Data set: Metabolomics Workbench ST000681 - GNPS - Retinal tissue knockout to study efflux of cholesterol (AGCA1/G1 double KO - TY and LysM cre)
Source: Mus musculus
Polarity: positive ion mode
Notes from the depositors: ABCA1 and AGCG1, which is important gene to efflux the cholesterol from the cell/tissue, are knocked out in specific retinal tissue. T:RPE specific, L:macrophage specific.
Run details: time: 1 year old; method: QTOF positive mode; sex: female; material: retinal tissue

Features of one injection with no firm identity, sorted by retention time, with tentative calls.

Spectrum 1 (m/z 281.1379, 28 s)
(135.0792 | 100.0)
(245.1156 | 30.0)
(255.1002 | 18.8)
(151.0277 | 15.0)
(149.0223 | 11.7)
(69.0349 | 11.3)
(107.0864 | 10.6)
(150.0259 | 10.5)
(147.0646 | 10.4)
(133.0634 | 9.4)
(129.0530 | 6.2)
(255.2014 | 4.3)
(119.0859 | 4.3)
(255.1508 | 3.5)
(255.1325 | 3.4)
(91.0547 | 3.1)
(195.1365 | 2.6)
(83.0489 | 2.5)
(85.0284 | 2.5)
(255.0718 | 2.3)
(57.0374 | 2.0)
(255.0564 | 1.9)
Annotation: Precursor loses 2 H2O to 245.1156, C6H10O4 to 135.0792. No formula scored well. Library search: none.

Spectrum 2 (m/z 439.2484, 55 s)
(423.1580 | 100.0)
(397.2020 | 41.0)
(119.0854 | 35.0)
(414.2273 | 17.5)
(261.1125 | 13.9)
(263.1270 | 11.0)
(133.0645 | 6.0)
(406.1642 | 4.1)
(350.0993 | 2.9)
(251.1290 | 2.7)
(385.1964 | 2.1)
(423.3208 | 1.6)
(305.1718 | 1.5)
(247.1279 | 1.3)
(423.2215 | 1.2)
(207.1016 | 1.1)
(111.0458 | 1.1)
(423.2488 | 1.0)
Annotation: Precursor loses C3H6 to 397.2020. Fragments with one fitting formula: 119.0854 C9H11+. No formula scored well. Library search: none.

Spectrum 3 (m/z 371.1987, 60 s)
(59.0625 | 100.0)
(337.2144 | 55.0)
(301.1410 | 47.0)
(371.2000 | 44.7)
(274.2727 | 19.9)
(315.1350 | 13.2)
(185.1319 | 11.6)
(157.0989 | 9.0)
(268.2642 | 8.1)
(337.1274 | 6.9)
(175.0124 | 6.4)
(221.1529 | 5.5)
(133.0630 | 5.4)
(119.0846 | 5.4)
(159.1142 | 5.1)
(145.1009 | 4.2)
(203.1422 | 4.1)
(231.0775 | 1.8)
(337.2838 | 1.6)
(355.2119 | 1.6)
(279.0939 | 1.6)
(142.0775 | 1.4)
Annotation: Precursor loses C4H8 to 315.1350. Fragments with one fitting formula: 119.0846 C9H11+. No formula scored well. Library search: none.

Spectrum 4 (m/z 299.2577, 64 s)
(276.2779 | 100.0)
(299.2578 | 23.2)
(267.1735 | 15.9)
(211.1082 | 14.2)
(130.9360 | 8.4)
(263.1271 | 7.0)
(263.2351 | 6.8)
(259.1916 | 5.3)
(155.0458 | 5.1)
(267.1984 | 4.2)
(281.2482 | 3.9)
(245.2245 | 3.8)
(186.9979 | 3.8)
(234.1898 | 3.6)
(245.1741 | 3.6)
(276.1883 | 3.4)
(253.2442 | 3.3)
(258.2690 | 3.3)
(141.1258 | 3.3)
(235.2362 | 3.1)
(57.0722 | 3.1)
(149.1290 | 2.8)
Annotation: Tentative composition C18H35O3+. Much of the strong signal is not assigned to this ion.

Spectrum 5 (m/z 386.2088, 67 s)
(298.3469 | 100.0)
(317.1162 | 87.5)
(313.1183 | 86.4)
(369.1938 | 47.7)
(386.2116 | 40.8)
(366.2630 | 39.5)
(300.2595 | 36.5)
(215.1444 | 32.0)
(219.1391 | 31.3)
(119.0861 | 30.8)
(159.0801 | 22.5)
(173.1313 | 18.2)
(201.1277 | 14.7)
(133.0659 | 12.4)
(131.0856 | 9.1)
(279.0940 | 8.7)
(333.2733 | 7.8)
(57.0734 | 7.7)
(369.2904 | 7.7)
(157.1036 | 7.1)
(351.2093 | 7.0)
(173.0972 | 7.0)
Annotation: Fragments with one fitting formula: 173.1313 C13H17+, 131.0856 C10H11+, 119.0861 C9H11+. No formula scored well. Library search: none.

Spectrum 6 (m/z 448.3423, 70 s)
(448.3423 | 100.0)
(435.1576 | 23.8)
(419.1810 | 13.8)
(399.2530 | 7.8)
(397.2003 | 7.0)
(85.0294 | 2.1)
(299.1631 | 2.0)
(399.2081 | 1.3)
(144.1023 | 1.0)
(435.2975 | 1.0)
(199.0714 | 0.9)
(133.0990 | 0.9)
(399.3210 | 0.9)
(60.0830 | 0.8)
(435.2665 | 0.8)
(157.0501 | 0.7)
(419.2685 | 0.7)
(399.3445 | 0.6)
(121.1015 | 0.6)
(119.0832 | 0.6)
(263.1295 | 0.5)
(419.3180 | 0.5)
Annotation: Tentative composition C27H46NO4+.

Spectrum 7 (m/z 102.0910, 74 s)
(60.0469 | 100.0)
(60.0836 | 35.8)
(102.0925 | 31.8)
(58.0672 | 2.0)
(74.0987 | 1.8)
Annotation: Tentative composition C5H12NO+. Much of the strong signal is not assigned to this ion.

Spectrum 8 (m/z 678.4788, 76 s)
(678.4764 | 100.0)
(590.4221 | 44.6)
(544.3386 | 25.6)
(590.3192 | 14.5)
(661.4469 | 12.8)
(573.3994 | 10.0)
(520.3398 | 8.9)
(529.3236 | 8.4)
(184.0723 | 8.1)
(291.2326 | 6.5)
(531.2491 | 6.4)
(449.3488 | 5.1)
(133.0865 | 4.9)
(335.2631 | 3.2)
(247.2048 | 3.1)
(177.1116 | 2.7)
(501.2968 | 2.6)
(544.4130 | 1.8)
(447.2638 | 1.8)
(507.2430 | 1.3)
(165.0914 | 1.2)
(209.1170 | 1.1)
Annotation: Tentative composition C35H68NO11+. Confidence 0.75.
Peak formulas, by exact mass: 678.4764: C35H68NO11+ (precursor); 590.4221: C31H60NO9+; 573.3994: C31H57O9+; 449.3488: C24H49O7+; 291.2326: C19H31O2+; 247.2048: C17H27O+; 184.0723: C9H12O4+•; 177.1116: C8H17O4+; 133.0865: C6H13O3+

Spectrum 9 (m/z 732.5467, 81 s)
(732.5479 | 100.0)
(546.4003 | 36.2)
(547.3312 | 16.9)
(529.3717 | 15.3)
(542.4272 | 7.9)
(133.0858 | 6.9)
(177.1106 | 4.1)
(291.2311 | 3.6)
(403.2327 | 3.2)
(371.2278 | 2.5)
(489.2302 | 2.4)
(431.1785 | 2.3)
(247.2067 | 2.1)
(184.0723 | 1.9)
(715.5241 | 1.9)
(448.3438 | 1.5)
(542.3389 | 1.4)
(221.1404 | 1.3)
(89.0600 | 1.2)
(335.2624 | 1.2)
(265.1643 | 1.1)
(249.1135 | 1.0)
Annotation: Tentative composition C36H78NO13+. A better scan would help confirm this.

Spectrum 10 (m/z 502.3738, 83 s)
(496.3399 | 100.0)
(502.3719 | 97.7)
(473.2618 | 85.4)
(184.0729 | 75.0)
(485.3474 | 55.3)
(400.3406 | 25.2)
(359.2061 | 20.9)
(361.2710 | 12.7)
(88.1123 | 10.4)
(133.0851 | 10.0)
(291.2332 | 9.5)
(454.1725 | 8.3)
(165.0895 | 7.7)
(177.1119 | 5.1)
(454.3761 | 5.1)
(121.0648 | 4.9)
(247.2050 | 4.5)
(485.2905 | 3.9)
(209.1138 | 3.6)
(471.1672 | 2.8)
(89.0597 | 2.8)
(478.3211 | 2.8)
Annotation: Precursor loses NH3 to 485.3474. Fragments with one fitting formula: 88.1123 C5H14N+. No formula scored well. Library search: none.

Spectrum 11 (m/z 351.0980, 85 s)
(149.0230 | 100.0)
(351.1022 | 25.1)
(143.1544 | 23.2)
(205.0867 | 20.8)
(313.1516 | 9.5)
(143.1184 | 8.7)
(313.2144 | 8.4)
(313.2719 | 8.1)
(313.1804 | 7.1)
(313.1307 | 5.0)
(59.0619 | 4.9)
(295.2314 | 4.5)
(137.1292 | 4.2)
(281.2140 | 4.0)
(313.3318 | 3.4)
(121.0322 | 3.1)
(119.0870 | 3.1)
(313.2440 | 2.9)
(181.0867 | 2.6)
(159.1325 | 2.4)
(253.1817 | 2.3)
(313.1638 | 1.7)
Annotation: Fragments with one fitting formula: 143.1544 C8H19N2+, 143.1184 C7H15N2O+. No formula scored well. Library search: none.

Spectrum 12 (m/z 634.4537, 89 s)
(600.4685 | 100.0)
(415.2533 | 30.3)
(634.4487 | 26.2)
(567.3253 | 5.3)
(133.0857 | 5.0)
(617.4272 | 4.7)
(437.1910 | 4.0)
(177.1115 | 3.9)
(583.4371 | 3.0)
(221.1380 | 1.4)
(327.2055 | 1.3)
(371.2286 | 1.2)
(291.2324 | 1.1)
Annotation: Tentative composition C33H64NO10+. A better scan would help confirm this. Much of the strong signal is not assigned to this ion.

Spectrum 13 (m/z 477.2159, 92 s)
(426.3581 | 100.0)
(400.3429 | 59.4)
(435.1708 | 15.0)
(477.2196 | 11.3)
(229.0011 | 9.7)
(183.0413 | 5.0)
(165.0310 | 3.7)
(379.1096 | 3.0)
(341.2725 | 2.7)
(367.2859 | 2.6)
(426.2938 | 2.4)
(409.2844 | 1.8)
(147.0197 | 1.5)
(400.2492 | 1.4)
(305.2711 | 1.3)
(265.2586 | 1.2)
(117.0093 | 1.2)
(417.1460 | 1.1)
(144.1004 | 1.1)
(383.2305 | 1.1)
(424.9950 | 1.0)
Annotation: Tentative composition C22H39O7P2+. A better scan would help confirm this. Much of the strong signal is not assigned to this ion.

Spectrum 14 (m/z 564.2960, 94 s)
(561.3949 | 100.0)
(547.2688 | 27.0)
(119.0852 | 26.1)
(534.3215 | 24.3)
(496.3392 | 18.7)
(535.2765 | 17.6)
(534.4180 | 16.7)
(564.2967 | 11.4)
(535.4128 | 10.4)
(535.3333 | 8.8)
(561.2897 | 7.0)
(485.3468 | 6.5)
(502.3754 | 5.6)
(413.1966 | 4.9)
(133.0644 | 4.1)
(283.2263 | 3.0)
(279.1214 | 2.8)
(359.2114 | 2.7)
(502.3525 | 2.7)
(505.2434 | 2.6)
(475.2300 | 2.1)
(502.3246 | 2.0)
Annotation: Precursor loses NH3 to 547.2688. Fragments with one fitting formula: 119.0852 C9H11+. No formula scored well. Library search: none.

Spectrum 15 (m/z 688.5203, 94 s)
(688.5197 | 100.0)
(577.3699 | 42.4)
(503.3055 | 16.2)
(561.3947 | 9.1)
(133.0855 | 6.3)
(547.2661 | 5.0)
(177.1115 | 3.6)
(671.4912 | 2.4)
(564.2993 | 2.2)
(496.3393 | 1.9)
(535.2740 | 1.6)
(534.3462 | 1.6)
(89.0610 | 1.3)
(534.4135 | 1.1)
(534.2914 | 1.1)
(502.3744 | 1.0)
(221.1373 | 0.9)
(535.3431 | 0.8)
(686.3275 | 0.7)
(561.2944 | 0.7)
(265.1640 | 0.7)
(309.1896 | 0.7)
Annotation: Tentative composition C34H74NO12+. A better scan would help confirm this.

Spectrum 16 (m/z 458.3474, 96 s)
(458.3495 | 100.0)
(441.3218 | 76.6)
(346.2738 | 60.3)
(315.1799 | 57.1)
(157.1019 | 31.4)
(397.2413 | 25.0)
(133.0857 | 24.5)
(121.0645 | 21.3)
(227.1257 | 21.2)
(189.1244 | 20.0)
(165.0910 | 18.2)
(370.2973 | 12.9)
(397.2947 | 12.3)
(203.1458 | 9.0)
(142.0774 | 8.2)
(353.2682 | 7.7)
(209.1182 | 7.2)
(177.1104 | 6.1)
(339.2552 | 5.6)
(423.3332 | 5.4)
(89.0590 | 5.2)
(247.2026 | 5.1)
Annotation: Precursor loses NH3 to 441.3218. Tentative formulas, best first: C25H48NO6+ 0.69. The first would be C25H44O6 as [M+NH4]+. Under C25H48NO6+: assigned ions: 441.3218 C25H45O6+, 397.2947 C23H41O5+, 353.2682 C21H37O4+, 346.2738 C22H36NO2+, 315.1799 C16H27O6+, 165.0910 C10H13O2+, 157.1019 C12H13+, 121.0645 C8H9O+. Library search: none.

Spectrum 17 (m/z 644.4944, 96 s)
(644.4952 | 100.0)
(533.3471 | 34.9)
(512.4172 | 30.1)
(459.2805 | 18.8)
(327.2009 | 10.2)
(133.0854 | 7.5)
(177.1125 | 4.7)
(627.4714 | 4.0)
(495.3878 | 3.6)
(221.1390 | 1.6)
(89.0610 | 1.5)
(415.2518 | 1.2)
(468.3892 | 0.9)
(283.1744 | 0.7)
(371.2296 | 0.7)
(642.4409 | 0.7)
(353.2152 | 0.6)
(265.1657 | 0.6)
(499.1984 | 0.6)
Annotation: Ion formula C32H70NO11+; adduct and structure open.

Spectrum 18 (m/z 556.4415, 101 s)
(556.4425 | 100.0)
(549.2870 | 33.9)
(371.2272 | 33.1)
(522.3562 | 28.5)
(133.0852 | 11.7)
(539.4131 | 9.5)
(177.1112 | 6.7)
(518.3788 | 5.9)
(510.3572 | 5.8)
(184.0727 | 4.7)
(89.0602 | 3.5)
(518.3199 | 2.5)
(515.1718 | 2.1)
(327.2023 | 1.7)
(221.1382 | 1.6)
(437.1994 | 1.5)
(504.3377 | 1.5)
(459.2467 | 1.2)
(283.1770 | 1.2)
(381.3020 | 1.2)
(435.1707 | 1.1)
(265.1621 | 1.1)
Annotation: Likely formula C28H58O9 ([M+NH4]+, ion C28H62NO9+).

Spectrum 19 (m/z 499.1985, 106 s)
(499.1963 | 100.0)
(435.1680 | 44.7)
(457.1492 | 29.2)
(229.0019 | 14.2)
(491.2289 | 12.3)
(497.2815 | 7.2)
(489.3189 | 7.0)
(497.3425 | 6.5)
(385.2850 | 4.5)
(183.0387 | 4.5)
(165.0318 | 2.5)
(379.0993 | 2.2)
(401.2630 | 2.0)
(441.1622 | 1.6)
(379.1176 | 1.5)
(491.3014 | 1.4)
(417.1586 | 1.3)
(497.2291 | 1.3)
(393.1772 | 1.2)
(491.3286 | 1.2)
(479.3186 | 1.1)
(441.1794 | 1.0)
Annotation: Tentative composition C22H38NaO7P2+. Another ion of the same compound would help confirm this. Confidence 0.71.
Peak formulas, by exact mass: 499.1963: C22H38NaO7P2+ (precursor); 457.1492: C19H32NaO7P2+

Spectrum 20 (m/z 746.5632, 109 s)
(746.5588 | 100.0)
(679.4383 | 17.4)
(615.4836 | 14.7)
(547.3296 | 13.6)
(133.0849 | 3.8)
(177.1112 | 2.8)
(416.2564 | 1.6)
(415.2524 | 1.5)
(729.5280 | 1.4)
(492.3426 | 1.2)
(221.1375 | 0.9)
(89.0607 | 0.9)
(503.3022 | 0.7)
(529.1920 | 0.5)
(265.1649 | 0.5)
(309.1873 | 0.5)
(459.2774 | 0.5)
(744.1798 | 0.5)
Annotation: Tentative composition C37H80NO13+. Confidence 0.64.
Possible structures for C37H76O13 [M+NH4]+ (probability): CCCCCCCCCCCC(C)OCCOCCOCCOCCOCCOCCOCCOCCOCCOCCOCCOCCO (in silico): 0.08; CCCCCCCCCCCCCOCCOCCOCCOCCOCCOCCOCCOCCOCCOCCOCCOCCO: 0.07; not listed: 0.85
Peak formulas, by exact mass: 746.5588: C37H80NO13+ (precursor); 615.4836: C35H67O8+; 547.3296: C24H51O13+; 415.2524: C18H39O10+; 221.1375: C10H21O5+; 177.1112: C8H17O4+; 133.0849: C6H13O3+

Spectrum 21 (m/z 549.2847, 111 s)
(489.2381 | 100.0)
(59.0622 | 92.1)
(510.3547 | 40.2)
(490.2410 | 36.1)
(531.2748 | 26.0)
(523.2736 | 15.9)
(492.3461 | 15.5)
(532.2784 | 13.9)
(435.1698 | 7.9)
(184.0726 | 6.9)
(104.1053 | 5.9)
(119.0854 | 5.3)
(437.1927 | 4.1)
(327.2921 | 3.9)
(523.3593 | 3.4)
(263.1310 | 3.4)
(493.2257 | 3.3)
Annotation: Precursor loses H2O to 531.2748. Fragments with one fitting formula: 119.0854 C9H11+. No formula scored well. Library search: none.

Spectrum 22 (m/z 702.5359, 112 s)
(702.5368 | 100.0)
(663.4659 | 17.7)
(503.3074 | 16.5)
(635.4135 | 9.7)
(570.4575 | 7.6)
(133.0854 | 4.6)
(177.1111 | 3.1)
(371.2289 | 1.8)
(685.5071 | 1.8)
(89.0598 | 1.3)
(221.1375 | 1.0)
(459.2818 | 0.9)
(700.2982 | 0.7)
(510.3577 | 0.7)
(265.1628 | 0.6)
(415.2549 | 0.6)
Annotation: Tentative composition C35H76NO12+.
